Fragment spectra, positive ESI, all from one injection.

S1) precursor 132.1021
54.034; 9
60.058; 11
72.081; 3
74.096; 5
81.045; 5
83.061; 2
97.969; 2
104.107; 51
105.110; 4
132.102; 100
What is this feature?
Ion C6H14NO2+, likely [M+H]+ of C6H13NO2; structure open.
Fragment ions: 54.034 C3H4N+ (C3H10O2 lost) | 72.081 C4H10N+ (C2H4O2 lost) | 74.096 C4H12N+ (C2H2O2 lost) | 104.107 C5H14NO+ (CO lost) | 132.102 C6H14NO2+ precursor

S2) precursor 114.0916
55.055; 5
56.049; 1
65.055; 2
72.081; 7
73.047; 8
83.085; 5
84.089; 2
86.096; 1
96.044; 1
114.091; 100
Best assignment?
Ion C6H12NO+, likely [M+H]+ of C6H11NO; structure open.

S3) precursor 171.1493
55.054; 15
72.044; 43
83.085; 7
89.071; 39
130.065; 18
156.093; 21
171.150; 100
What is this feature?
Tentatively 3-Cyclohexyl-1,1-dimethylurea, CN(C)C(=O)NC1CCCCC1 (C9H18N2O, [M+H]+).
Ranked candidates for C9H18N2O [M+H]+: 3-Cyclohexyl-1,1-dimethylurea, CN(C)C(=O)NC1CCCCC1: 0.57 | N,N,4,4,6-pentamethyl-5,6-dihydro-1,3-oxazin-2-amine, CC1CC(C)(C)N=C(N(C)C)O1: 0.04 | none of these: 0.39
Fragment ions: 55.054 C4H7+ (C5H12N2O lost) | 72.044 C3H6NO+ (C6H13N lost) | 83.085 C6H11+ (C3H8N2O lost) | 89.071 C3H9N2O+ (C6H10 lost) | 171.150 C9H19N2O+ precursor
